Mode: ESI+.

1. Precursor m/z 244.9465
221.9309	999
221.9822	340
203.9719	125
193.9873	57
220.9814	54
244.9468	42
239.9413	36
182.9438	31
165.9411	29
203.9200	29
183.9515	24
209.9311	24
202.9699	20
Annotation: Reads as inorganic or metal-containing ion. Eluted at 30 s.

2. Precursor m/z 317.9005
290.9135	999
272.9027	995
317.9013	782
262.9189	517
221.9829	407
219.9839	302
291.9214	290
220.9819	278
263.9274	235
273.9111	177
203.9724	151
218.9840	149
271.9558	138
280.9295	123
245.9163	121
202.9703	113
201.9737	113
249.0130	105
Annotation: Reads as inorganic or metal-containing ion. Eluted at 31 s.

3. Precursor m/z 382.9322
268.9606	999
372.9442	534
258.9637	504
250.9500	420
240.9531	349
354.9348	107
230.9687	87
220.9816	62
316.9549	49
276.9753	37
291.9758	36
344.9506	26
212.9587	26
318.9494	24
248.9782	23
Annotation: Reads as inorganic or metal-containing ion. Eluted at 33 s.

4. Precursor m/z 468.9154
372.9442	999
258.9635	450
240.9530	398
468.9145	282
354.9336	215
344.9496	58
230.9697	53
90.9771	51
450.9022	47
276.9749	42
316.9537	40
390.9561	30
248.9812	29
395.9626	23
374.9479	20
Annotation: Reads as inorganic or metal-containing ion. Eluted at 33 s.

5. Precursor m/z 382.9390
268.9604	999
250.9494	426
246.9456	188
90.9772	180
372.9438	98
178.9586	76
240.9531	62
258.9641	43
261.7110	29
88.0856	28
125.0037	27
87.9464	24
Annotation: Reads as inorganic or metal-containing ion. Eluted at 34 s.

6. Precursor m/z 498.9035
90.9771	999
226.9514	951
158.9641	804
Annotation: Reads as salt cluster ion (C7H3O10F6Na6+). Eluted at 34 s.

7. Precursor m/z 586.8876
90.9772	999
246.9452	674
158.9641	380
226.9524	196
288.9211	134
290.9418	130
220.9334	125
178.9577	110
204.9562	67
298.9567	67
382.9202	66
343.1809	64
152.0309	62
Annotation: Reads as inorganic or metal-containing ion. Eluted at 34 s.

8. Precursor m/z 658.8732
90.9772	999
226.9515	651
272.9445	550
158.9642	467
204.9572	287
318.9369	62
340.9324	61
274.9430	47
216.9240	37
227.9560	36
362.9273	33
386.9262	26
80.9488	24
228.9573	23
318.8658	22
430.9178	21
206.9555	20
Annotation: Reads as inorganic or metal-containing ion. Eluted at 35 s.

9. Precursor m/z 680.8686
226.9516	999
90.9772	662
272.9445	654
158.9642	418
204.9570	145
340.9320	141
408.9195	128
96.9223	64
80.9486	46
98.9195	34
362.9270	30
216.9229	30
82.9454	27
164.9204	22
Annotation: Reads as inorganic or metal-containing ion. Eluted at 35 s.

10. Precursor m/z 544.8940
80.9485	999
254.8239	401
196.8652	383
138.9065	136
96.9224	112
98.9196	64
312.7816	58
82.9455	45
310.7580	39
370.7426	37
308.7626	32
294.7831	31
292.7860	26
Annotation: Reads as inorganic or metal-containing ion. Eluted at 36 s.

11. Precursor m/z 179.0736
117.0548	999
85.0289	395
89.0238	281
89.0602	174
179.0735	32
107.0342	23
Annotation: Main product ions: 117.0548 C5H9O3+, 89.0238 C3H5O3+, 85.0289 C4H5O2+. Likely formula C7H15O3S ([M]+, ion C7H15O3S+). Eluted at 38 s.
Candidates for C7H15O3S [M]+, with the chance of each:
- 21% 4-dimethylsulfonio-2-methoxybutyrate, COC(CC[S+](C)C)C(=O)O
- 16% COC(=O)C(O)CC[S+](C)C (in silico)
- 63% something else

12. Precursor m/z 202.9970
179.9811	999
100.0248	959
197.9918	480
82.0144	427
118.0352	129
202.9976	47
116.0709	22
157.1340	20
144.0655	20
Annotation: Reads as magnesium adduct ion (MgC4H7N2O4S+). Eluted at 44 s.

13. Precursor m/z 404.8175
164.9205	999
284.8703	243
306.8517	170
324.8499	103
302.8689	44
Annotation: Reads as inorganic or metal-containing ion. Eluted at 44 s.

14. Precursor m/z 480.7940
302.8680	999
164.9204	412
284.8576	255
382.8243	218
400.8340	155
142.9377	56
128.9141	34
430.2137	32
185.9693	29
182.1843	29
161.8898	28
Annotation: Reads as inorganic or metal-containing ion. Eluted at 46 s.

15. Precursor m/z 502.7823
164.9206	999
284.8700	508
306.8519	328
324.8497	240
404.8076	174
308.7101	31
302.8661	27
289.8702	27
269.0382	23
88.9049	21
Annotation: Reads as inorganic or metal-containing ion. Eluted at 46 s.

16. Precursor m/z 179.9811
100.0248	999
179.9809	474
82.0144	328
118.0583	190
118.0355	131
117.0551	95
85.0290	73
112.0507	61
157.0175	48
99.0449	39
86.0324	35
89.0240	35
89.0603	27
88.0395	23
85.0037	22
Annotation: Precursor loses SO3 to 100.0248. Eluted at 46 s.

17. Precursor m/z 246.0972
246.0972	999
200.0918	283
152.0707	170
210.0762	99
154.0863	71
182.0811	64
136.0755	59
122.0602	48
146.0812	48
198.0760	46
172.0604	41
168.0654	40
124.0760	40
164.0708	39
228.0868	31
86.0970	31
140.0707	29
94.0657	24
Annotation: Fragment formulas: 210.0762 C10H12NO4+, 200.0918 C9H14NO4+, 182.0811 C9H12NO3+, 154.0863 C8H12NO2+, 152.0707 C8H10NO2+, 136.0755 C8H10NO+. [M+H]+ of C10H15NO6; best candidate, uncertain: Mycosporine glycine, COC1=C(NCC(=O)O)CC(O)(CO)CC1=O. Likely class: Carboxylic acids and derivatives. Eluted at 48 s.
Candidates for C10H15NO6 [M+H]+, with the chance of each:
- 53% Mycosporine glycine, COC1=C(NCC(=O)O)CC(O)(CO)CC1=O
- 47% something else

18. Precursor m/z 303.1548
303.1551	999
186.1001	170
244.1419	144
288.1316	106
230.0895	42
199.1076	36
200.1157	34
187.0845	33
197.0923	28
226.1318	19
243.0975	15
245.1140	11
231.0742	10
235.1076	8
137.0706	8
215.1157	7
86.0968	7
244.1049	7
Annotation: Peaks explained: 245.1140 C10H17N2O5+, 243.0975 C10H15N2O5+, 199.1076 C9H15N2O3+, 197.0923 C9H13N2O3+, 137.0706 C7H9N2O+, 86.0968 C5H12N+. [M+H]+ of C13H22N2O6; a weak lead is COC1=C(NCC(C)O)CC(O)(CO)CC1=NCC(=O)O or something close to it. Likely class: Carboxylic acids and derivatives. Eluted at 48 s.
Candidates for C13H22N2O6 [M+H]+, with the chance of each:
- 30% Palythinol, COC1=C(NC(C)CO)CC(O)(CO)CC1=NCC(=O)O
- 19% COC1=C(NCC(C)O)CC(O)(CO)CC1=NCC(=O)O
- 9% CN=C1CC(O)(CO)CC(NC(C(=O)O)C(C)O)=C1OC
- 42% something else

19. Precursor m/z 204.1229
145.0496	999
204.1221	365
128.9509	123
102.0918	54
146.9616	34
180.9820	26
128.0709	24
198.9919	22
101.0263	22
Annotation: Peaks explained: 145.0496 C6H9O4+, 102.0918 C5H12NO+. Tentative composition C9H18NO4+. Eluted at 48 s.
Candidates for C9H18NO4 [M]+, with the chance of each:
- 14% C[N+](C)(C)CC(O)CC(=O)OCC=O (in silico)
- 5% CC(=O)CC(=O)OC(O)C[N+](C)(C)C (in silico)
- 81% something else

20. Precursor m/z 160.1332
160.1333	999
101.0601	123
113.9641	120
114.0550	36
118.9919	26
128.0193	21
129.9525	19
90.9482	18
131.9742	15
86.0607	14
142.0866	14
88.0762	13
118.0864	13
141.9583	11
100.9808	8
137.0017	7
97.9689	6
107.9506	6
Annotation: Composition C8H18NO2+; not identified further. This scan alone may not settle the call. Eluted at 48 s.

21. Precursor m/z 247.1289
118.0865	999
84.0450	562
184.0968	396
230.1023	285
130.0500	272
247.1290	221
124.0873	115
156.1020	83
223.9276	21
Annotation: Assigned ions: 230.1023 C10H16NO5+, 184.0968 C9H14NO3+, 156.1020 C8H14NO2+, 130.0500 C5H8NO3+, 118.0865 C5H12NO2+, 84.0450 C4H6NO+. Likely gamma-glutamylvaline, CC(C)C(NC(=O)CCC(N)C(=O)O)C(=O)O (C10H18N2O5, [M+H]+). Likely class: Carboxylic acids and derivatives. Eluted at 61 s.
Candidates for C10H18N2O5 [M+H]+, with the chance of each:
- 72% gamma-glutamylvaline, CC(C)C(NC(=O)CCC(N)C(=O)O)C(=O)O
- 8% 2-amino-5-[[(1S)-1-carboxybutyl]amino]-5-oxopentanoic acid, CCCC(NC(=O)CCC(N)C(=O)O)C(=O)O
- 20% something else

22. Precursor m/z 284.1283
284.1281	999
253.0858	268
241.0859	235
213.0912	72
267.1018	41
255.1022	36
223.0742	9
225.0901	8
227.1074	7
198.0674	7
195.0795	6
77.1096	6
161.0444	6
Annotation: Assigned ions: 267.1018 C17H15O3+, 255.1022 C16H15O3+, 241.0859 C15H13O3+, 213.0912 C14H13O2+. Composition C17H18NO3+; not identified further. Eluted at 167 s.

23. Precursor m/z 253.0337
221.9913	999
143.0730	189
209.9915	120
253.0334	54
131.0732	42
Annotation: Peaks explained: 221.9913 C10H9BrN+, 209.9915 C9H9BrN+. [M+H]+ of C11H13BrN2; best candidate, uncertain: 6-bromo-N-methyltryptamine, CNCCc1c[nH]c2cc(Br)ccc12. Likely class: Indoles and derivatives. Eluted at 196 s.
Candidates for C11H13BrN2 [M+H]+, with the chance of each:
- 52% 6-bromo-N-methyltryptamine, CNCCc1c[nH]c2cc(Br)ccc12
- 12% 2-Bromo-N-methyltryptamine, CNCCc1c(Br)[nH]c2ccccc12
- 3% 2-(5-bromo-1H-indol-3-yl)-N-methylethanamine, CNCCc1c[nH]c2ccc(Br)cc12 (in silico)
- 33% something else

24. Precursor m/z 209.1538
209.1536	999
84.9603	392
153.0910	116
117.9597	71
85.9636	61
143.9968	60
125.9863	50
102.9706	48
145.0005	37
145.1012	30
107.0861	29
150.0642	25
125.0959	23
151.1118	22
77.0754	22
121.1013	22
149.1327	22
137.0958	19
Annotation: Composition C13H21O2+; not identified further. This scan alone may not settle the call. Eluted at 262 s.

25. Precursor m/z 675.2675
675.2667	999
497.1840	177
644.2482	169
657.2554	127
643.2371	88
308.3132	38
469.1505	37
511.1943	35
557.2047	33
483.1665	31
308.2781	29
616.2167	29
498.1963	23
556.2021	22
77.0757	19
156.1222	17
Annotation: Tentative composition C35H39N4O10+. Likely class: Tetrapyrroles and derivatives. This scan alone may not settle the call. Eluted at 264 s.

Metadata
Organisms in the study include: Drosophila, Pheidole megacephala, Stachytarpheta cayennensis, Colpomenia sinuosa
Instrument: Q Exactive
Sample: extract: methanol-water (7:3); method: C18 reverse phase, positive mode, Q Exactive; latitude and longitude as deposited: 21.64 N, 158.07 W
Project: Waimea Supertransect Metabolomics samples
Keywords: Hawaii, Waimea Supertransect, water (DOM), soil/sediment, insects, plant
